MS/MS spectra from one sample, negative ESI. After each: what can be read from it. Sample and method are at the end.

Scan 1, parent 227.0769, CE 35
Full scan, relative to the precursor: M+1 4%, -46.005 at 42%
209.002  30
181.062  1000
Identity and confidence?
The ion is C7H15O8-. A better scan would help confirm this. Some main peaks are unassigned, so the spectrum may be mixed. Retention 475 s.

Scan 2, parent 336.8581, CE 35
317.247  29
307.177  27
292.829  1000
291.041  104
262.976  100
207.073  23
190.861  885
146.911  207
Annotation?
Likely inorganic or metal-containing ion. (p = 0.65). Retention 463 s.

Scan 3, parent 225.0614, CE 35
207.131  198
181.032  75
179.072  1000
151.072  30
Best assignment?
Tentative composition C7H13O8-. A better scan would help confirm this. Some main peaks are unassigned, so the spectrum may be mixed. Retention 487 s.

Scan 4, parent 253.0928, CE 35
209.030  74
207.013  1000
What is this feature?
Tentative composition C9H17O8-. Some main peaks are unassigned, so the spectrum may be mixed. The spectrum may be mixed. Retention 486 s.

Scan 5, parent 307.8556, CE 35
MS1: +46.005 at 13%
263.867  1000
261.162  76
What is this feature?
Likely formula C7H5Br2NO3 ([M-H]-, ion C7H4Br2NO3-). (p = 0.78). Retention 482 s.
Chance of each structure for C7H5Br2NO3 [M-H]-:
2-amino-4,6-dibromo-3-hydroxybenzoic acid, Nc1c(O)c(Br)cc(Br)c1C(=O)O (0.26)
4-amino-3,5-dibromo-2-hydroxybenzoic acid, Nc1c(Br)cc(C(=O)O)c(O)c1Br (0.07)
other (0.67)
Peak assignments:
263.867 = C6H4Br2NO- (CO2 lost)

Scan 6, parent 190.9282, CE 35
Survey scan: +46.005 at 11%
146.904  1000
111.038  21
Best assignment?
Likely inorganic or metal-containing ion. (p = 0.65). Retention 476 s.

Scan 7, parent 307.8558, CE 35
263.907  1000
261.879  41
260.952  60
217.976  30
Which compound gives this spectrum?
Likely inorganic or metal-containing ion. (p = 0.65). Retention 476 s.

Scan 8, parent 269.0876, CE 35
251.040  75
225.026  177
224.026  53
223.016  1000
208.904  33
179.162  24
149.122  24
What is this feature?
Tentative composition C9H17O9-. Another ion of the same compound would help confirm this. Some main peaks are unassigned, so the spectrum may be mixed. Retention 491 s.

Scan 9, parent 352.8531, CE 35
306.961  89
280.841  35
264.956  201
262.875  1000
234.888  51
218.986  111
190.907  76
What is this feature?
Likely inorganic or metal-containing ion. (p = 0.65). Retention 484 s.

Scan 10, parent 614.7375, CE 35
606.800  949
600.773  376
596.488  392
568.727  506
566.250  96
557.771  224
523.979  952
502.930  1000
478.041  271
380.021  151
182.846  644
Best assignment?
Likely inorganic or metal-containing ion. (p = 0.65) The spectrum may be mixed. Retention 485 s.

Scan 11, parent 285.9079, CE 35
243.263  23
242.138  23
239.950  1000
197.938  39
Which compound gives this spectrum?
Likely inorganic or metal-containing ion. (p = 0.65). Retention 469 s.

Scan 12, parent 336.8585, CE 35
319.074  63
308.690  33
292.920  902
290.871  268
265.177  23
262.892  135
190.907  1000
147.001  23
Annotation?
Likely inorganic or metal-containing ion. (p = 0.65). Retention 466 s.

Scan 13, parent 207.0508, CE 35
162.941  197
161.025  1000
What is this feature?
Tentative composition C7H11O7-. A better scan would help confirm this. Some main peaks are unassigned, so the spectrum may be mixed. The spectrum may be mixed. Retention 481 s.

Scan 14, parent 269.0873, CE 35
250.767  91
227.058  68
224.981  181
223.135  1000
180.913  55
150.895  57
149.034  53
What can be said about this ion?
Tentative composition C9H17O9-. A better scan would help confirm this. Some main peaks are unassigned, so the spectrum may be mixed. Retention 469 s.

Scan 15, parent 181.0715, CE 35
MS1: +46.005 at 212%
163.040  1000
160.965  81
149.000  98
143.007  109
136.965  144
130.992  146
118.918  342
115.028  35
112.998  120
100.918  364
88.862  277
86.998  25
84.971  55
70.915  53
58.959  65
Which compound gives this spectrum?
Tentative composition C6H13O6-. A better scan would help confirm this. Some main peaks are unassigned, so the spectrum may be mixed. Retention 482 s.

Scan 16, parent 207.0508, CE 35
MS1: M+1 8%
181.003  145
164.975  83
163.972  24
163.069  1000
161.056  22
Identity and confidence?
Tentative composition C7H11O7-. Some main peaks are unassigned, so the spectrum may be mixed. Retention 468 s.

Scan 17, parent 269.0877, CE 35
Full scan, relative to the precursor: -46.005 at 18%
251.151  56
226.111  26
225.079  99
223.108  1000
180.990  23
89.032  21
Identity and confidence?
Tentative composition C9H17O9-. A better scan would help confirm this. Some main peaks are unassigned, so the spectrum may be mixed. Retention 465 s.

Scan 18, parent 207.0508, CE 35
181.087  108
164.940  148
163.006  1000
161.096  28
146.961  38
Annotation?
Tentative composition C7H11O7-. Another ion of the same compound would help confirm this. Some main peaks are unassigned, so the spectrum may be mixed. The spectrum may be mixed. Retention 472 s.

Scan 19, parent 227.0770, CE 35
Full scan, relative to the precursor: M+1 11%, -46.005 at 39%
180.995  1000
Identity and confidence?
The ion is C7H15O8-. A better scan would help confirm this. Some main peaks are unassigned, so the spectrum may be mixed. Retention 478 s.

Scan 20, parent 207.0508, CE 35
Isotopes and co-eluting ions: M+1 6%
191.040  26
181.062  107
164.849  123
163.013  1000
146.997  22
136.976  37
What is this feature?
Tentative composition C7H11O7-. Some main peaks are unassigned, so the spectrum may be mixed. Retention 465 s.

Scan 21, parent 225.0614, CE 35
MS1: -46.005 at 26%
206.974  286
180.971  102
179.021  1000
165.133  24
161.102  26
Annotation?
Tentative composition C7H13O8-. A better scan would help confirm this. Retention 484 s.

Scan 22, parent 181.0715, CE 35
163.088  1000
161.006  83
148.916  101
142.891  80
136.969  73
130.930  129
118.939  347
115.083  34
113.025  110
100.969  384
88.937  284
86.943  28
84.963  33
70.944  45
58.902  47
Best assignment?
Tentative composition C6H13O6-. Some main peaks are unassigned, so the spectrum may be mixed. The spectrum may be mixed. Retention 479 s.

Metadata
Listed for the study as a whole: Petroselinum crispum, blank sample
Mass spectrometer: LTQ-FT (Thermo Fisher Scientific)
Sample: cultivar: Paramount; organism: Petroselinum crispum; treatment: cultivation shelf grown, 34S labeled
Study: LC-MS analysis of parsley
